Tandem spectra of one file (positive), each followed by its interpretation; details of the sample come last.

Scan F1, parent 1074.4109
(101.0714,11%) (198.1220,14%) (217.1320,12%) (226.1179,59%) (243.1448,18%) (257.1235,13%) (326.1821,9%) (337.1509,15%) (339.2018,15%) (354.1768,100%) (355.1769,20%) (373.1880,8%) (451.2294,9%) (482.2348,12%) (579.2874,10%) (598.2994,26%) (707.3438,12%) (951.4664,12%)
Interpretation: Small ions: 101.0714 C4H9N2O+. Formula: undetermined. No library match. It comes off at 290 s.

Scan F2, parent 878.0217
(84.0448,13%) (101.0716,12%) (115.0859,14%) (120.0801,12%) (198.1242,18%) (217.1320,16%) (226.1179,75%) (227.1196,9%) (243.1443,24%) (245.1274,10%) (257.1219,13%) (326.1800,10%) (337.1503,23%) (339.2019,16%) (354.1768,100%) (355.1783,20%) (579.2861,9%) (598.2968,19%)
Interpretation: Small ions: 115.0859 C5H11N2O+, 101.0716 C4H9N2O+, 84.0448 C4H6NO+. Formula: undetermined. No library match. It comes off at 290 s.

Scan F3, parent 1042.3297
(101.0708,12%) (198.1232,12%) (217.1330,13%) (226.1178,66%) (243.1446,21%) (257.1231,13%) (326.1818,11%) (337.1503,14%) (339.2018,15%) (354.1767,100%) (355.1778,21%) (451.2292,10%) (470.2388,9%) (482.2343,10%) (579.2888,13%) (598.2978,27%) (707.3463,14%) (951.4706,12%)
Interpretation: Small ions: 101.0708 C4H9N2O+. Formula: undetermined. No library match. It comes off at 290 s.

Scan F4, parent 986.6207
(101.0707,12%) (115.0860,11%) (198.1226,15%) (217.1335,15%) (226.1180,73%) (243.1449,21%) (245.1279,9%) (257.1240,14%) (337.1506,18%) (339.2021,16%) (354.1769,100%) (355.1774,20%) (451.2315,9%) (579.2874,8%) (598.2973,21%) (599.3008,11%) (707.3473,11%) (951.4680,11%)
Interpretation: Small ions: 115.0860 C5H11N2O+, 101.0707 C4H9N2O+. Formula: undetermined. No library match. It comes off at 291 s.

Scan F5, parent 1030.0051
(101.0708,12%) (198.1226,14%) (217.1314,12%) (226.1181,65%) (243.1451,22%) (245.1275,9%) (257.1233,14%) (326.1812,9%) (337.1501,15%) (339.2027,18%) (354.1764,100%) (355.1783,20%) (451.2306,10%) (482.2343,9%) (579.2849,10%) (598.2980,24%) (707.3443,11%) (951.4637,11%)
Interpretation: Small ions: 101.0708 C4H9N2O+. Formula: undetermined. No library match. It comes off at 291 s.

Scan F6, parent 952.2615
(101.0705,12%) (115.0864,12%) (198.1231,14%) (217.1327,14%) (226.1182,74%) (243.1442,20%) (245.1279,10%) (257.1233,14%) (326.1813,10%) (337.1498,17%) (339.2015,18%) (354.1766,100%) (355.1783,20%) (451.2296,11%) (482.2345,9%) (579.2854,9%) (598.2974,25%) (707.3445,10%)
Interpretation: Small ions: 115.0864 C5H11N2O+, 101.0705 C4H9N2O+. Formula: undetermined. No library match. It comes off at 291 s.

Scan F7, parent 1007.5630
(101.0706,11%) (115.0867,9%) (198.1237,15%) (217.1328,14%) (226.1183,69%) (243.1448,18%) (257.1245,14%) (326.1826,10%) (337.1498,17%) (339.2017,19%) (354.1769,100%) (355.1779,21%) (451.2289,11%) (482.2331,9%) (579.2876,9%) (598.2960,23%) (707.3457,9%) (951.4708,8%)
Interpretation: Small ions: 115.0867 C5H11N2O+, 101.0706 C4H9N2O+. Formula: undetermined. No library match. It comes off at 294 s.

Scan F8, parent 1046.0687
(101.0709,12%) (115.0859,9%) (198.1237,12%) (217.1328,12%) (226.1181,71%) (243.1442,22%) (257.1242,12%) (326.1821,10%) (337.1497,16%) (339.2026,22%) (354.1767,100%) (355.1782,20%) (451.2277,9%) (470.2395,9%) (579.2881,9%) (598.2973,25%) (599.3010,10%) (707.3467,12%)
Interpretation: Small ions: 115.0859 C5H11N2O+, 101.0709 C4H9N2O+. Formula: undetermined. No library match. It comes off at 297 s.

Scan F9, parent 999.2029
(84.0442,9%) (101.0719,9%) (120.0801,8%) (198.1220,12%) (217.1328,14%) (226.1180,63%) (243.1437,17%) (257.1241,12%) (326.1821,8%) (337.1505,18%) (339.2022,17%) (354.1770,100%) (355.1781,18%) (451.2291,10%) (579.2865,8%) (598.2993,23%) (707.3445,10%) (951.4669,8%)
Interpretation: Small ions: 84.0442 C4H6NO+. Formula: undetermined. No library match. It comes off at 297 s.

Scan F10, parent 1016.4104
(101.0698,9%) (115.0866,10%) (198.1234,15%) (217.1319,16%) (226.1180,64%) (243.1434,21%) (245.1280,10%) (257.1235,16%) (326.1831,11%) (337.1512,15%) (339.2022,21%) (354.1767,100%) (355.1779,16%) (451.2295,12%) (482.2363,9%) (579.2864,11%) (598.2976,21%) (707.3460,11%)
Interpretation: Small ions: 115.0866 C5H11N2O+, 101.0698 C4H9N2O+. Formula: undetermined. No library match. It comes off at 298 s.

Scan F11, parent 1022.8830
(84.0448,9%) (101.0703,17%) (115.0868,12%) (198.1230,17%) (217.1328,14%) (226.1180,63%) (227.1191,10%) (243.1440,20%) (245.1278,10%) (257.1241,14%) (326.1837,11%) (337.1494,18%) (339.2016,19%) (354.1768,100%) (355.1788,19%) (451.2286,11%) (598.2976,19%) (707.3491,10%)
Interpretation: Small ions: 115.0868 C5H11N2O+, 101.0703 C4H9N2O+, 84.0448 C4H6NO+. Formula: undetermined. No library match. It comes off at 298 s.

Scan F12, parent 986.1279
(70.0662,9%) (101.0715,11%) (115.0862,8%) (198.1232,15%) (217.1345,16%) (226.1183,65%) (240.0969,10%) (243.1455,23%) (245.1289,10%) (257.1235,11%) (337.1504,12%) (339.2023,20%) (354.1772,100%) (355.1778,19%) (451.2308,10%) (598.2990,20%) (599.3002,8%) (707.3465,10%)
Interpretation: Small ions: 115.0862 C5H11N2O+, 101.0715 C4H9N2O+. Formula: undetermined. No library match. It comes off at 299 s.

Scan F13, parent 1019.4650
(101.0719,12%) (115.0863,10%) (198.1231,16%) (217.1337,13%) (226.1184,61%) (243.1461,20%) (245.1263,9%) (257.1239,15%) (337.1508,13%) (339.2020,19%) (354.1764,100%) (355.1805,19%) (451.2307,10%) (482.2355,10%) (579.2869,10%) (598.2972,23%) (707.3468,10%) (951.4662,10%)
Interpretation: Small ions: 115.0863 C5H11N2O+. Formula: undetermined. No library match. It comes off at 299 s.

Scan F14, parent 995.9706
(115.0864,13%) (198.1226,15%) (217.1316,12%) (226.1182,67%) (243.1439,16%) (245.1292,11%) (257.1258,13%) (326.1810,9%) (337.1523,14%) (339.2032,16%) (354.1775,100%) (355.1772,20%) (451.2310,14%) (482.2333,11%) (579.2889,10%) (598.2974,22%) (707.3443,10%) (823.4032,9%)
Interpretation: Small ions: 115.0864 C5H11N2O+. Formula: undetermined. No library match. It comes off at 299 s.

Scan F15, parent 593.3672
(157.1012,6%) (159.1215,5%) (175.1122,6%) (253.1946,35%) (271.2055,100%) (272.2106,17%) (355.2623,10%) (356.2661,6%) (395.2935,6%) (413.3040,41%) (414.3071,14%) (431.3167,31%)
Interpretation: [M+H]+ of C33H52O9; a weak lead is CC1C2C(CC3C4CC=C5CC(O)CCC5(C)C4CCC32C)OC12CCC(C)(COC1OC(CO)C(O)C(O)C1O)O2 or something close to it. Likely class: Steroids and steroid derivatives. Confidence 0.50. It comes off at 347 s.
Fragment ions: 157.1012 = C12H13+; 175.1122 = C12H15O+; 253.1946 = C19H25+; 271.2055 = C19H27O+; 355.2623 = C24H35O2+; 395.2935 = C27H39O2+ (C6H14O7 lost); 413.3040 = C27H41O3+ (C6H12O6 lost); 431.3167 = C27H43O4+ (C6H10O5 lost)

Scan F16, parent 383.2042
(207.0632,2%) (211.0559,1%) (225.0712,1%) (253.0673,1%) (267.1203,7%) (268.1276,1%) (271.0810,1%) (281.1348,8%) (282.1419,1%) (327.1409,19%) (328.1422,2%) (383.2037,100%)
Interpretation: Likely Tributyl citrate, CCCCOC(=O)CC(O)(CC(=O)OCCCC)C(=O)OCCCC (C18H32O7, [M+Na]+). Confidence 0.88. It comes off at 449 s.
Fragment ions: 207.0632 = C9H12NaO4+ (C9H20O3 lost); 267.1203 = C12H20NaO5+ (C6H12O2 lost); 281.1348 = C13H22NaO5+ (C5H10O2 lost); 327.1409 = C14H24NaO7+ (C4H8 lost); 383.2037 = precursor
Structure candidates for C18H32O7 [M+Na]+, most likely first: 0.88 Tributyl citrate, CCCCOC(=O)CC(O)(CC(=O)OCCCC)C(=O)OCCCC; 0.06 tris(2-methylpropyl) 2-hydroxypropane-1,2,3-tricarboxylate, CC(C)COC(=O)CC(O)(CC(=O)OCC(C)C)C(=O)OCC(C)C; 0.06 something else

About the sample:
Source given for the study: food metagenome
MS platform: maXis
Sample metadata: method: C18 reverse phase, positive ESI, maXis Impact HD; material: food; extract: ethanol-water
Dataset: GFOP - Food - Plate1-26;28
MassIVE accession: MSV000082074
